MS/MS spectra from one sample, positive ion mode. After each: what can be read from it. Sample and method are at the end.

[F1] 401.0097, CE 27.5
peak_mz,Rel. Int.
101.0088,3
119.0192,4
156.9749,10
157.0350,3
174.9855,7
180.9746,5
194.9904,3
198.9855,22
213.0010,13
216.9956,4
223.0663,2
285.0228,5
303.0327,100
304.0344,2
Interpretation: Losses from the precursor: H3PO4 to 303.0327. Candidate ion formulas, none certain: C9H15NaO14P+, score 0.27.

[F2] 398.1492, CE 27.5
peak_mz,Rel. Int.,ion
134.0463,9,C5H4N5+
165.0232,5,C6H5N4S+
182.0496,100,C6H8N5S+
205.0542,2,
231.0698,7,
248.0966,11,C11H14N5S+
266.1071,86,C11H16N5OS+
398.1494,32,C16H24N5O5S+ precursor
Interpretation: Tentatively 2-Methylthioribosyl-trans-zeatin, CSc1nc(NCC=C(C)CO)c2ncn(C3OC(CO)C(O)C3O)c2n1 (C16H23N5O5S, [M+H]+). (p = 0.70).
Ranked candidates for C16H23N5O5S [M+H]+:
- 2-Methylthioribosyl-trans-zeatin, CSc1nc(NCC=C(C)CO)c2ncn(C3OC(CO)C(O)C3O)c2n1, p=0.70
- other, p=0.30

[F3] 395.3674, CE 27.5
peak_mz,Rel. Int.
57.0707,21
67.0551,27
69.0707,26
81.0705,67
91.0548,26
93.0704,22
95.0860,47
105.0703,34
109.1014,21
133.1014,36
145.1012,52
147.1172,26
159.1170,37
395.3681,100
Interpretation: Low-mass fragments fit 159.1170 C12H15+, 147.1172 C11H15+, 145.1012 C11H13+, 133.1014 C10H13+, 109.1014 C8H13+, 105.0703 C8H9+, 95.0860 C7H11+, 93.0704 C7H9+, 91.0548 C7H7+. Possible markers: 91.0548 (benzyl or tropylium).

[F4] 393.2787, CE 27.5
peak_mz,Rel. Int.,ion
67.0550,49,C5H7+
81.0706,86,C6H9+
91.0548,61,C7H7+
93.0705,87,C7H9+
95.0497,64,C6H7O+
95.0861,82,C7H11+
105.0703,97,C8H9+
107.0860,73,C8H11+
109.1017,50,C8H13+
119.0859,100,C9H11+
133.1014,57,C10H13+
145.1012,65,C11H13+
157.1014,55,C12H13+
159.1171,52,C12H15+
Interpretation: Ion C27H37O2+, likely [M+H]+ of C27H36O2; structure open. Class: Prenol lipids. (p = 0.74).
Ranked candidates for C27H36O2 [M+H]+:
- 3-hydroxy-10'-apo-alpha-carotenal, CC(C=CC=O)=CC=CC=C(C)C=CC=C(C)C=CC1C(C)=CC(O)CC1(C)C, p=0.37
- other, p=0.63

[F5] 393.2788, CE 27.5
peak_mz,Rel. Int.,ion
81.0706,73,C6H9+
91.0548,51,C7H7+
93.0705,74,C7H9+
95.0497,58,C6H7O+
95.0861,54,C7H11+
105.0704,88,C8H9+
107.0859,53,C8H11+
119.0859,100,C9H11+
121.1016,38,C9H13+
131.0858,44,C10H11+
133.1014,51,C10H13+
145.1013,60,C11H13+
157.1013,56,C12H13+
159.1171,39,C12H15+
Interpretation: Ion C27H37O2+, likely [M+H]+ of C27H36O2; structure open. Class: Prenol lipids. (p = 0.75).
Ranked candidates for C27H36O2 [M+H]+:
- 3-hydroxy-10'-apo-alpha-carotenal, CC(C=CC=O)=CC=CC=C(C)C=CC=C(C)C=CC1C(C)=CC(O)CC1(C)C, p=0.37
- other, p=0.63

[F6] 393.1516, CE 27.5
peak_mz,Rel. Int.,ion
204.0883,7,C9H10N5O+
216.0881,100,C10H10N5O+
218.1034,5,
225.0645,10,
226.0723,4,
230.1037,9,C11H12N5O+
240.0881,52,C12H10N5O+
246.0986,7,
268.0833,5,C13H10N5O2+
272.1145,4,
300.1091,50,C14H14N5O3+ (C2H7NO3 lost)
361.1263,5,C15H17N6O5+ (CH4O lost)
375.1415,4,C16H19N6O5+ (H2O lost)
393.1518,25,C16H21N6O6+ precursor
Interpretation: Tentatively COC(=O)NC(C(=O)OC)C(O)Cc1c(C)nc2n(C)c3nc[nH]c3c(=O)n12 (C16H20N6O6, [M+H]+). Class: Carboxylic acids and derivatives. (p = 0.66).
Ranked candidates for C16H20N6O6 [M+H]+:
- COC(=O)NC(C(=O)OC)C(O)Cc1c(C)nc2n(C)c3nc[nH]c3c(=O)n12, p=0.66
- COC(=O)NC(CC(O)c1c(C)nc2n(C)c3nc[nH]c3c(=O)n12)C(=O)OC (in silico), p=0.03
- other, p=0.31

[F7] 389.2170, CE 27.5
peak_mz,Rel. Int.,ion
71.0500,28,C4H7O+
85.0291,24,C4H5O2+
95.0861,13,C7H11+
99.0447,100,C5H7O2+
105.0702,14,C8H9+
107.0860,30,C8H11+
121.1013,15,C9H13+
133.1011,14,C10H13+
149.0962,60,C10H13O+
169.1226,18,C10H17O2+
183.1372,33,
191.1429,22,C13H19O+
209.1543,23,C13H21O2+
227.1643,95,C13H23O3+
Interpretation: Ion C19H33O8+, likely [M+H]+ of C19H32O8; structure open. (p = 0.88).

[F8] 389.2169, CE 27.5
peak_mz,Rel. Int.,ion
71.0500,11,C4H7O+
85.0291,10,C4H5O2+
99.0445,33,C5H7O2+
107.0858,4,C8H11+
121.1016,5,C9H13+
123.0808,5,C8H11O+
123.1172,5,C9H15+
133.1016,5,C10H13+
149.0963,100,C10H13O+
169.1227,6,C10H17O2+
183.1385,9,C11H19O2+
191.1431,8,C13H19O+
209.1540,14,C13H21O2+
227.1643,23,C13H23O3+
Interpretation: Ion C19H33O8+, likely [M+H]+ of C19H32O8; structure open. (p = 0.84).

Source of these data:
Organism listed for the study: Punica granatum
Instrument: Q Exactive
Data set: Reference metabolome of Punica granatum, several tissues, redundant spectra removed
